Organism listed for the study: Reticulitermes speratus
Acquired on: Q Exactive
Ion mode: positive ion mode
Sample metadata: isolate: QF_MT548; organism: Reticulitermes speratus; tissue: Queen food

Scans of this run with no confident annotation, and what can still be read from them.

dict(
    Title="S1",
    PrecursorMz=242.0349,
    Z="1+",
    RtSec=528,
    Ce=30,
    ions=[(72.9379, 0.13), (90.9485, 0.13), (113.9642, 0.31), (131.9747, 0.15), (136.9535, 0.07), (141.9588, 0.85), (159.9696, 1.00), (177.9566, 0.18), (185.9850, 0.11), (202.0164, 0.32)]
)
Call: Likely inorganic or metal-containing ion. (p = 0.80)

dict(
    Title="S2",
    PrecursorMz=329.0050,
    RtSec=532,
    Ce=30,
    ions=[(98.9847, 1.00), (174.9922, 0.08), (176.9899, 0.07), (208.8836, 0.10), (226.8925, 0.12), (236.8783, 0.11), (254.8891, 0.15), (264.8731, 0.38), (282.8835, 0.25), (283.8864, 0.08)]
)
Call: Likely inorganic or metal-containing ion. (p = 0.80) The spectrum may be mixed.

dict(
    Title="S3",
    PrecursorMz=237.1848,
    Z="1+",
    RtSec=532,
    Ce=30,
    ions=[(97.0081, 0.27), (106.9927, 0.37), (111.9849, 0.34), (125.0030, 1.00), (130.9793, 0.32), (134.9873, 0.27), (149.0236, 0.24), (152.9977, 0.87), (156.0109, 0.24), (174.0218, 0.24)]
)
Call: Best ion formula, uncertain: C15H25O2+. This spectrum alone may not be enough to confirm it. Much of the strong signal is not assigned to this ion. The spectrum may be mixed.

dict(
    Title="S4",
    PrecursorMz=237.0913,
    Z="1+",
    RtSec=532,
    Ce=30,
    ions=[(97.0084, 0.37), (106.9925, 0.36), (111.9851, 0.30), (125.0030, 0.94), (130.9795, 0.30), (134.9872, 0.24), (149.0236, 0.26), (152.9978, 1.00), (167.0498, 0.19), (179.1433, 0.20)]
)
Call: Not annotated. The spectrum may be mixed.

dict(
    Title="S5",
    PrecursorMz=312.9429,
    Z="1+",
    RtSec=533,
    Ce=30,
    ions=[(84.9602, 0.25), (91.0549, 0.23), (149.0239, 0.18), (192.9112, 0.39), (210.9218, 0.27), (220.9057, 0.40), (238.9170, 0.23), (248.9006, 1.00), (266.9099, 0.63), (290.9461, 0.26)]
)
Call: Likely inorganic or metal-containing ion. (p = 0.80)

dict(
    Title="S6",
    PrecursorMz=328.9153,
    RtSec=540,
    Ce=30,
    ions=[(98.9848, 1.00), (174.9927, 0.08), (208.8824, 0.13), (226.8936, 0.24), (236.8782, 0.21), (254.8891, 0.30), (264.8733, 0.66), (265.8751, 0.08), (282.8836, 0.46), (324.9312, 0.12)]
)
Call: Likely inorganic or metal-containing ion. (p = 0.80)

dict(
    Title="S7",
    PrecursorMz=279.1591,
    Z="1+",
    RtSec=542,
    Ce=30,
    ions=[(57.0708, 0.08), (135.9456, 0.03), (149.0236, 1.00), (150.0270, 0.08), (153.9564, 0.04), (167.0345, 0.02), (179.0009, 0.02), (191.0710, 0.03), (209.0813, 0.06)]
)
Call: [M+H]+ of C16H22O4; a weak lead is Dibutyl phthalate, CCCCOC(=O)c1ccccc1C(=O)OCCCC or something close to it. (p = 0.55).
Chance of each structure for C16H22O4 [M+H]+: Dibutyl phthalate, CCCCOC(=O)c1ccccc1C(=O)OCCCC 55%; Diisobutyl phthalate, CC(C)COC(=O)c1ccccc1C(=O)OCC(C)C 11%; not listed 34%
Assigned peaks: 57.0708 = C4H9+; 149.0236 = C8H5O3+; 209.0813 = C11H13O4+ (C5H10 lost)

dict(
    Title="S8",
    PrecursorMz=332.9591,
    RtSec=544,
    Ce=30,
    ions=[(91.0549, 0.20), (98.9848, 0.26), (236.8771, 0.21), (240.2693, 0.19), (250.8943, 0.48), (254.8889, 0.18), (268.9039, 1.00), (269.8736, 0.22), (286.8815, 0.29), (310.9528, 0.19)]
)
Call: Likely inorganic or metal-containing ion. (p = 0.80) The spectrum may be mixed.

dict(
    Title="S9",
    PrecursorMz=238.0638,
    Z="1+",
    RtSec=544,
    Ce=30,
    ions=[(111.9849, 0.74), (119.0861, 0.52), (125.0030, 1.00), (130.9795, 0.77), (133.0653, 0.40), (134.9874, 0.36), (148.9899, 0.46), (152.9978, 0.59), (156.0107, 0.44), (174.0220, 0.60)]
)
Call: No confident match or formula.

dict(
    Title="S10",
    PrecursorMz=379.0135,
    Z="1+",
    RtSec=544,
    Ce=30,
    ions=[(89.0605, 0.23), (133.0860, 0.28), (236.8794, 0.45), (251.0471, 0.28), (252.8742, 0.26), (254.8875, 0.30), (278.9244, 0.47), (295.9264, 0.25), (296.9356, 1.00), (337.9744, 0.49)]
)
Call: Likely inorganic or metal-containing ion. (p = 0.80)

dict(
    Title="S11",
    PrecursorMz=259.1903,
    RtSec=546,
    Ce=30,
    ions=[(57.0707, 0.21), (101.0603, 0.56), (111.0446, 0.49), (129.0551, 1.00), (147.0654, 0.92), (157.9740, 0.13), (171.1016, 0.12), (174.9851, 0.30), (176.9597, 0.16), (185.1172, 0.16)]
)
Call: Ion C14H27O4+, likely [M+H]+ of C14H26O4; structure open. (p = 0.96).
Chance of each structure for C14H26O4 [M+H]+: dibutyladipate, CCCCOC(=O)CCCCC(=O)OCCCC 30%; Diisobutyl adipate, CC(C)COC(=O)CCCCC(=O)OCC(C)C 19%; not listed 51%
Assigned peaks: 57.0707 = C4H9+; 101.0603 = C5H9O2+; 111.0446 = C6H7O2+; 129.0551 = C6H9O3+; 147.0654 = C6H11O4+; 171.1016 = C9H15O3+ (C5H12O lost); 185.1172 = C10H17O3+ (C4H10O lost)

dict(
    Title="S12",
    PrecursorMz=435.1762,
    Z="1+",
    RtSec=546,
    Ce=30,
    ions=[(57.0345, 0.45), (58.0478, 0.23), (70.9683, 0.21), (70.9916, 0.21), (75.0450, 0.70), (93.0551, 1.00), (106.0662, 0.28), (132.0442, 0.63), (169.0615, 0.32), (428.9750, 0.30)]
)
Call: Best ion formula, uncertain: C21H27N2O8+. (p = 0.63).
Chance of each structure for C21H26N2O8 [M+H]+: O=C(Nc1ccc(Cc2ccc(NC(=O)OCC(O)CO)cc2)cc1)OCC(O)CO (in silico) 18%; not listed 82%
Assigned peaks: 57.0345 = C3H5O+; 75.0450 = C3H7O2+; 93.0551 = C3H9O3+; 106.0662 = C7H8N+; 132.0442 = C8H6NO+; 169.0615 = C7H9N2O3+

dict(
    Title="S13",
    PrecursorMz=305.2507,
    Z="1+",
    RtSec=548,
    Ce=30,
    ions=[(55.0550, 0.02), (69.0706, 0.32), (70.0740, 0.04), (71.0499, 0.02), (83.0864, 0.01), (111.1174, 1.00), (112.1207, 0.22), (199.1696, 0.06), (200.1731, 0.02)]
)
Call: Best ion formula, uncertain: C16H34NO4+. The selected precursor is its M+1 isotope peak. (p = 0.59)

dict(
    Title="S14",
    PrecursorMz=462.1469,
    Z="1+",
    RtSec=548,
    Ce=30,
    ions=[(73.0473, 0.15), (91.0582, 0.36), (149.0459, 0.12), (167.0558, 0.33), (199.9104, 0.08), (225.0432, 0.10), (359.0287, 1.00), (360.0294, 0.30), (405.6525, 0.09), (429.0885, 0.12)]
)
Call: Likely siloxane background ion. (p = 0.95)

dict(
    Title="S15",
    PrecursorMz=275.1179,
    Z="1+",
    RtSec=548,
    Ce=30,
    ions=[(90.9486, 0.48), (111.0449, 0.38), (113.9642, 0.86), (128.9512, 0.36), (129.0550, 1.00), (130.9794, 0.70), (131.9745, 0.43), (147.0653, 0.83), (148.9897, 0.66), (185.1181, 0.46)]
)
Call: Probably not a sample metabolite as such: iron adduct ion, FeC11H25NO3+. (p = 0.91)

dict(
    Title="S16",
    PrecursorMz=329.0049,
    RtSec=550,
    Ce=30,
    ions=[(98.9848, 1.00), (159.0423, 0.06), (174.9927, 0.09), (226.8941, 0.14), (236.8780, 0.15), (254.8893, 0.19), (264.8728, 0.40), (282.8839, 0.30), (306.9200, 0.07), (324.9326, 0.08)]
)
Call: Likely inorganic or metal-containing ion. (p = 0.80) The spectrum may be mixed.

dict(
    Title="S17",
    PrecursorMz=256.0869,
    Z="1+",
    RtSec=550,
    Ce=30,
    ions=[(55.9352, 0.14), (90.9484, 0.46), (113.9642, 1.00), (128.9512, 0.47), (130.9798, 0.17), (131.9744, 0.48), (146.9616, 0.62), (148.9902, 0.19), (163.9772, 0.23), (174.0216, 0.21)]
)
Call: Probably not a sample metabolite as such: iron adduct ion, FeC10H20N2O2+. (p = 0.95)

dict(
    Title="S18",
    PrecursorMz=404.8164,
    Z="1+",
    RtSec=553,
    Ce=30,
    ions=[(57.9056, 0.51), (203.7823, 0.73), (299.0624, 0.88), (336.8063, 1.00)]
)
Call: Likely inorganic or metal-containing ion. (p = 0.65)

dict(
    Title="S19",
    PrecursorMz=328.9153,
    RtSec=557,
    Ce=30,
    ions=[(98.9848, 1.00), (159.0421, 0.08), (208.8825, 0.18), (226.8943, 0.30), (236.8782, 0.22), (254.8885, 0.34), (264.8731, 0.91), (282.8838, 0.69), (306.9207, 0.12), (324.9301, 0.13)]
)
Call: Likely inorganic or metal-containing ion. (p = 0.80)

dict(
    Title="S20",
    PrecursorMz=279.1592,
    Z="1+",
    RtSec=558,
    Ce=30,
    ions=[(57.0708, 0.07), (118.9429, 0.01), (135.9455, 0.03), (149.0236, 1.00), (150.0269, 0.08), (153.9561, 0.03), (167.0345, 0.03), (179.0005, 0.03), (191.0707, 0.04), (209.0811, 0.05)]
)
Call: [M+H]+ of C16H22O4; a weak lead is Dibutyl phthalate, CCCCOC(=O)c1ccccc1C(=O)OCCCC or something close to it. (p = 0.55).
Chance of each structure for C16H22O4 [M+H]+: Dibutyl phthalate, CCCCOC(=O)c1ccccc1C(=O)OCCCC 55%; Diisobutyl phthalate, CC(C)COC(=O)c1ccccc1C(=O)OCC(C)C 11%; not listed 34%
Assigned peaks: 57.0708 = C4H9+; 149.0236 = C8H5O3+; 209.0811 = C11H13O4+ (C5H10 lost)

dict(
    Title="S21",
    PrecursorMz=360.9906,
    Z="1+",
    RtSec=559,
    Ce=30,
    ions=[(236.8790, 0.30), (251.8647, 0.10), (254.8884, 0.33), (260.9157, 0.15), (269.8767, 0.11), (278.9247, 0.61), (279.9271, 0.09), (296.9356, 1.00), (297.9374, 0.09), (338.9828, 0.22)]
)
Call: Likely inorganic or metal-containing ion. (p = 0.80)

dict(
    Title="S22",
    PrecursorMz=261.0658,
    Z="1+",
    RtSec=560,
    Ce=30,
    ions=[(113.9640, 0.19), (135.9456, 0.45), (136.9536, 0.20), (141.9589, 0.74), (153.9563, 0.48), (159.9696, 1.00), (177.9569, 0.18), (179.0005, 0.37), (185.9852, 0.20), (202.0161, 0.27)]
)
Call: Probably not a sample metabolite as such: iron adduct ion, FeC9H19NO4+. (p = 0.83)

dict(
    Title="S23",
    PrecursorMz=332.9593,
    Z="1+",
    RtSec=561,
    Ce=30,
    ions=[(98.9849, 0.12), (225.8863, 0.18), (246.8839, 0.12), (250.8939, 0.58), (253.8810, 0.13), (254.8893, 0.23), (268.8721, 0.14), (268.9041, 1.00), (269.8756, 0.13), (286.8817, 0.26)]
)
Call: Likely inorganic or metal-containing ion. (p = 0.80)

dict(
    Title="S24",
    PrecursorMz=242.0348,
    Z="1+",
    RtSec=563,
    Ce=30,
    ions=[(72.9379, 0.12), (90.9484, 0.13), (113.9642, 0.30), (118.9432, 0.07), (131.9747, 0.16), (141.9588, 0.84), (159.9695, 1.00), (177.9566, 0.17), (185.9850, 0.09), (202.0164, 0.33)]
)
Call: Likely inorganic or metal-containing ion. (p = 0.80)

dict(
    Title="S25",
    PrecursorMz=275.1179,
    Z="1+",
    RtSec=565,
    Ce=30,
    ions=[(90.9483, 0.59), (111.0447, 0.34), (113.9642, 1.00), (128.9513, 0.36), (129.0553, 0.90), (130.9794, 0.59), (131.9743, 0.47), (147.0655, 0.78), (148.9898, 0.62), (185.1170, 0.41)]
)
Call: Probably not a sample metabolite as such: iron adduct ion, FeC11H25NO3+. (p = 0.91)

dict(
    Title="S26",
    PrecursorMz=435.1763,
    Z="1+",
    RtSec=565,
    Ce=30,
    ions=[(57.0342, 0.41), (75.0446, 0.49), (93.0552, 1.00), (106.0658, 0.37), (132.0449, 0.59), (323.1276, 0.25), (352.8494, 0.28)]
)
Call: Best ion formula, uncertain: C21H27N2O8+. (p = 0.63).
Chance of each structure for C21H26N2O8 [M+H]+: O=C(Nc1ccc(Cc2ccc(NC(=O)OCC(O)CO)cc2)cc1)OCC(O)CO (in silico) 18%; not listed 82%
Assigned peaks: 57.0342 = C3H5O+; 75.0446 = C3H7O2+; 93.0552 = C3H9O3+; 106.0658 = C7H8N+; 132.0449 = C8H6NO+

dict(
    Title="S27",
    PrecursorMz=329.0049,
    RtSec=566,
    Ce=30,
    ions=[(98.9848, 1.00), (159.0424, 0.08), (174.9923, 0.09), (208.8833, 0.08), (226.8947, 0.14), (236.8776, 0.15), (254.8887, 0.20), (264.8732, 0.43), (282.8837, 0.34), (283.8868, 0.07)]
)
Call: Likely inorganic or metal-containing ion. (p = 0.80) The spectrum may be mixed.

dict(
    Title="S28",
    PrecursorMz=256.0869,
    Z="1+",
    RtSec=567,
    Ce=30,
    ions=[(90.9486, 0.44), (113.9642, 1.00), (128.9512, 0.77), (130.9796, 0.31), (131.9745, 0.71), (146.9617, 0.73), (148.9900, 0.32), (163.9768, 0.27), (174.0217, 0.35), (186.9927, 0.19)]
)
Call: Probably not a sample metabolite as such: iron adduct ion, FeC10H20N2O2+. (p = 0.95)

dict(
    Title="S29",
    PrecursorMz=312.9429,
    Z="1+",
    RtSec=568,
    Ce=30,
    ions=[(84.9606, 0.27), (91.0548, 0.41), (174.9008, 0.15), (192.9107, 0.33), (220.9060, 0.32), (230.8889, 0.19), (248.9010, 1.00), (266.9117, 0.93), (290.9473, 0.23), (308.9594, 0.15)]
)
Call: Likely inorganic or metal-containing ion. (p = 0.80)

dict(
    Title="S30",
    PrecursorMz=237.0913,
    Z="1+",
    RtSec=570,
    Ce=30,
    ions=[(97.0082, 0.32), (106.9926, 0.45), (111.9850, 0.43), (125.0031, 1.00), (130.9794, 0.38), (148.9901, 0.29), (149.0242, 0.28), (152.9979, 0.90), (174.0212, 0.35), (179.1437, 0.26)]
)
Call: No confident match or formula. The spectrum may be mixed.
